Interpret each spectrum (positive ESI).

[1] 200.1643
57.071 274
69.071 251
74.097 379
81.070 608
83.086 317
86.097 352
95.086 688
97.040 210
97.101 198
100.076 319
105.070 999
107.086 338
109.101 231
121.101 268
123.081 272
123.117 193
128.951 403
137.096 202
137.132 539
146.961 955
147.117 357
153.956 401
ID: By mass alone: 137.132 C10H17+, 123.117 C9H15+, 109.101 C8H13+, 100.076 C5H10NO+, 97.101 C7H13+, 95.086 C7H11+, 86.097 C5H12N+, 83.086 C6H11+, 81.070 C6H9+, 74.097 C4H12N+, 69.071 C5H9+, 57.071 C4H9+. Commonly read as 86.097 (leucine or isoleucine immonium), though other structures fit. Retention 11.7 min.

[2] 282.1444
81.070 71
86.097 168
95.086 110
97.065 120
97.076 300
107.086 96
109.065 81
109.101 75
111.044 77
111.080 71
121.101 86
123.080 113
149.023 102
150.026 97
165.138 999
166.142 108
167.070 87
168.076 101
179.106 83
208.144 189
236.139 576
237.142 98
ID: By mass alone: 165.138 C10H17N2+, 121.101 C9H13+, 111.080 C7H11O+, 109.101 C8H13+, 109.065 C7H9O+, 107.086 C8H11+, 97.076 C5H9N2+, 97.065 C6H9O+, 95.086 C7H11+, 86.097 C5H12N+, 81.070 C6H9+. Commonly read as 86.097 (leucine or isoleucine immonium), though other structures fit. Retention 11.7 min.

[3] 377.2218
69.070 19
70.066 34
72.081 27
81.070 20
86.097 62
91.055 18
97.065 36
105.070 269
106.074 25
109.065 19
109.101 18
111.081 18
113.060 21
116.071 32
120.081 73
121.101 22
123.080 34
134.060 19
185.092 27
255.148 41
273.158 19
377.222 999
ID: By mass alone: 121.101 C9H13+, 120.081 C8H10N+, 116.071 C5H10NO2+, 113.060 C6H9O2+, 111.081 C7H11O+, 109.101 C8H13+, 109.065 C7H9O+, 105.070 C8H9+, 97.065 C6H9O+, 91.055 C7H7+, 86.097 C5H12N+, 81.070 C6H9+, 72.081 C4H10N+, 70.066 C4H8N+, 69.070 C5H9+. Commonly read as 120.081 (phenylalanine immonium), 86.097 (leucine or isoleucine immonium), though other structures fit. Retention 11.7 min.

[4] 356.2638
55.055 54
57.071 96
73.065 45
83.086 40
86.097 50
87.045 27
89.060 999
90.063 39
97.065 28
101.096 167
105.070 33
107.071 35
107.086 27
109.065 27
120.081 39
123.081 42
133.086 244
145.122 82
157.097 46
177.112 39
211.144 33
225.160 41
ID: By mass alone: 101.096 C6H13O+, 89.060 C4H9O2+, 86.097 C5H12N+, 57.071 C4H9+, 55.055 C4H7+. Commonly read as 89.060 (polyethylene glycol unit), though other structures fit. Retention 11.8 min.

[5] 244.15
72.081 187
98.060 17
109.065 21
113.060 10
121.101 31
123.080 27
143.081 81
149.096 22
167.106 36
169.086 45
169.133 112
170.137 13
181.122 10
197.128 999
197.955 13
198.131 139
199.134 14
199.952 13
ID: By mass alone: 72.081 C4H10N+. Retention 11.8 min.

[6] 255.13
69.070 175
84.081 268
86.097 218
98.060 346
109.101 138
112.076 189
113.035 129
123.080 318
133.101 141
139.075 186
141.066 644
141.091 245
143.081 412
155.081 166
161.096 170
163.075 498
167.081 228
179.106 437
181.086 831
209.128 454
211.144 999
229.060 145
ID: By mass alone: 143.081 C6H11N2O2+, 112.076 C6H10NO+, 98.060 C5H8NO+, 86.097 C5H12N+. Commonly read as 86.097 (leucine or isoleucine immonium), though other structures fit. Retention 11.8 min.

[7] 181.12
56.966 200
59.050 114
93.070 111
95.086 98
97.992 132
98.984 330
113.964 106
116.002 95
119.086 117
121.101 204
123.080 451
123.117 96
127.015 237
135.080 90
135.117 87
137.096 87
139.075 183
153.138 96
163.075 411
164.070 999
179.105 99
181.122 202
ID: By mass alone: 123.080 C8H11O+, 59.050 C3H7O+. Retention 11.8 min.

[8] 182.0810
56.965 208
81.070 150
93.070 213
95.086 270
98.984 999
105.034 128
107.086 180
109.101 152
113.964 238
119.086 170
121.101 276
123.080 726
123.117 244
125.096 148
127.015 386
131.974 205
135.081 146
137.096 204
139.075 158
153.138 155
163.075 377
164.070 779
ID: By mass alone: 135.081 C9H11O+, 119.086 C9H11+, 107.086 C8H11+, 95.086 C7H11+, 93.070 C7H9+, 81.070 C6H9+. Retention 11.8 min.

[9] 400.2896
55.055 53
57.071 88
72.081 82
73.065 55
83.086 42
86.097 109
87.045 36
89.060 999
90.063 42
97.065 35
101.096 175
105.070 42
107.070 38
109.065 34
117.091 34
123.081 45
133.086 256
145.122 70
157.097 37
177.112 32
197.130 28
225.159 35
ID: By mass alone: 101.096 C6H13O+, 89.060 C4H9O2+, 86.097 C5H12N+, 73.065 C4H9O+, 72.081 C4H10N+, 57.071 C4H9+, 55.055 C4H7+. Commonly read as 89.060 (polyethylene glycol unit), though other structures fit. Retention 11.8 min.

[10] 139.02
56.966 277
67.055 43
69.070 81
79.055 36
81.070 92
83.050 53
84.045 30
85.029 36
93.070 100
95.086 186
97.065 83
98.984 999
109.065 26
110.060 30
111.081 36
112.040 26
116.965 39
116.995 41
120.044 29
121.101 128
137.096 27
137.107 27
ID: No confident match or formula. Retention 11.8 min.

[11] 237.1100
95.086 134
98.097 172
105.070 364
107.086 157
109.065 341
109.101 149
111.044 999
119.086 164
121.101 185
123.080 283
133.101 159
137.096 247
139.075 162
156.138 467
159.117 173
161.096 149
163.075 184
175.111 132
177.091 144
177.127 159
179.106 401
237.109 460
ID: By mass alone: 159.117 C12H15+, 133.101 C10H13+, 121.101 C9H13+, 111.044 C6H7O2+, 109.101 C8H13+, 109.065 C7H9O+, 107.086 C8H11+, 98.097 C6H12N+, 95.086 C7H11+. Retention 11.8 min.

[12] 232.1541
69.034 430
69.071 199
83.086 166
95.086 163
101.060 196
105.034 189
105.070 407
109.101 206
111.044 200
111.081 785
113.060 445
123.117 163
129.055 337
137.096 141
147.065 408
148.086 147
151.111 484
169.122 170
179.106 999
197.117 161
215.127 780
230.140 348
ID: By mass alone: 123.117 C9H15+, 113.060 C6H9O2+, 111.081 C7H11O+, 109.101 C8H13+, 101.060 C5H9O2+, 95.086 C7H11+, 83.086 C6H11+, 69.071 C5H9+, 69.034 C4H5O+. Retention 11.9 min.

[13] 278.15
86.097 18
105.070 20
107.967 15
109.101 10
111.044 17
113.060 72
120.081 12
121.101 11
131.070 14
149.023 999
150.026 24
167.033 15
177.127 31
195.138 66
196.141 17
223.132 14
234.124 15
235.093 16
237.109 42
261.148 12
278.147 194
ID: By mass alone: 113.060 C6H9O2+. Retention 11.9 min.

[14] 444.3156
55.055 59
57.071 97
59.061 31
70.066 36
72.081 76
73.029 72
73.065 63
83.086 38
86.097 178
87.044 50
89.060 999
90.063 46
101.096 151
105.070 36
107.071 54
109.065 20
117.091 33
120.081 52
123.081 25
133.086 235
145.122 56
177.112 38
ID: By mass alone: 120.081 C8H10N+, 107.071 C4H11O3+, 101.096 C6H13O+, 89.060 C4H9O2+, 87.044 C4H7O2+, 86.097 C5H12N+, 73.065 C4H9O+, 73.029 C3H5O2+, 72.081 C4H10N+, 57.071 C4H9+, 55.055 C4H7+. Commonly read as 89.060 (polyethylene glycol unit), 86.097 (leucine or isoleucine immonium), though other structures fit. Retention 11.9 min.

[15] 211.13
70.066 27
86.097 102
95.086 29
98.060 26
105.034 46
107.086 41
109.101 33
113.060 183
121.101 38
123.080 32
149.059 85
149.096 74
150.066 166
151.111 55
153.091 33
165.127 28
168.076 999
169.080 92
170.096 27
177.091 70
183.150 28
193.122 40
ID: No confident match or formula. Retention 11.9 min.

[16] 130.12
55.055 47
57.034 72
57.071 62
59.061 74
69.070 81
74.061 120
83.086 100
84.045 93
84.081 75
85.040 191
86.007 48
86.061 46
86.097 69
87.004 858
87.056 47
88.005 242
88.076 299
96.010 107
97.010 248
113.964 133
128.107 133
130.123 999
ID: By mass alone: 86.097 C5H12N+, 84.081 C5H10N+. Retention 11.9 min.

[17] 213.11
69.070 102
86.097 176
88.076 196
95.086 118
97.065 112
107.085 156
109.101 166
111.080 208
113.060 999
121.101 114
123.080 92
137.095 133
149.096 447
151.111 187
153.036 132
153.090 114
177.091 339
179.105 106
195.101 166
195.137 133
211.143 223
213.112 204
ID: By mass alone: 107.085 C8H11+, 88.076 C4H10NO+, 69.070 C5H9+. Retention 11.9 min.

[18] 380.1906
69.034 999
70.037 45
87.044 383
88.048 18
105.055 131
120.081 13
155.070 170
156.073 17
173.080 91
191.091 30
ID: By mass alone: 105.055 C4H9O3+, 87.044 C4H7O2+, 69.034 C4H5O+. Retention 11.9 min.

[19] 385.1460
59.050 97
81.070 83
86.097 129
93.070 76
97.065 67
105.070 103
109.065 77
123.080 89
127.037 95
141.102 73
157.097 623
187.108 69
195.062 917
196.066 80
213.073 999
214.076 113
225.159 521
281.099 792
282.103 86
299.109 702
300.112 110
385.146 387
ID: By mass alone: 109.065 C7H9O+, 105.070 C8H9+, 97.065 C6H9O+, 93.070 C7H9+, 86.097 C5H12N+, 81.070 C6H9+, 59.050 C3H7O+. Retention 11.9 min.

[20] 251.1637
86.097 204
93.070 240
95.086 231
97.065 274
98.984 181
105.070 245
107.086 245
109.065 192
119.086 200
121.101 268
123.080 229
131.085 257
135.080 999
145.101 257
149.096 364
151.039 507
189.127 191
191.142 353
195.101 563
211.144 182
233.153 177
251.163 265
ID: By mass alone: 145.101 C11H13+, 131.085 C10H11+, 121.101 C9H13+, 119.086 C9H11+, 109.065 C7H9O+, 107.086 C8H11+, 105.070 C8H9+, 97.065 C6H9O+, 95.086 C7H11+, 93.070 C7H9+, 86.097 C5H12N+. Commonly read as 86.097 (leucine or isoleucine immonium), though other structures fit. Retention 11.9 min.

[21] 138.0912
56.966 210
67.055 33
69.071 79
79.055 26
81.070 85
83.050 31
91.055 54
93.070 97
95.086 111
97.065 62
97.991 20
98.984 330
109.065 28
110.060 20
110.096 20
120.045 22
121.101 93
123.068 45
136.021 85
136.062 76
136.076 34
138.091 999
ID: By mass alone: 136.076 C8H10NO+, 110.096 C7H12N+, 110.060 C6H8NO+, 109.065 C7H9O+, 97.065 C6H9O+, 95.086 C7H11+, 93.070 C7H9+, 91.055 C7H7+, 83.050 C5H7O+, 81.070 C6H9+, 79.055 C6H7+, 69.071 C5H9+, 67.055 C5H7+. Commonly read as 91.055 (benzyl or tropylium), though other structures fit. Retention 11.9 min.

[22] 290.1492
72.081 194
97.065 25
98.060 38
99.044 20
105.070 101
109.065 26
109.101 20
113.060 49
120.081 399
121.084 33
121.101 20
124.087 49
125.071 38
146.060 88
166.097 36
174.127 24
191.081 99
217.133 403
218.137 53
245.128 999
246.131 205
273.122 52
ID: By mass alone: 120.081 C8H10N+, 105.070 C8H9+, 72.081 C4H10N+. Commonly read as 120.081 (phenylalanine immonium), though other structures fit. Retention 11.9 min.

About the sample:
Source: Nostoc punctiforme
Mass spectrometer: Q Exactive
Preparation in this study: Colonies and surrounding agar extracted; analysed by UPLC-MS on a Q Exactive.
Sample: extract: colony and surrounding agar; genotype: wild type; strain: ATCC 29133 (PCC 73102); medium: BG110 agar (no nitrogen)
Data set: Nostoc punctiforme ATCC 29133
Accession: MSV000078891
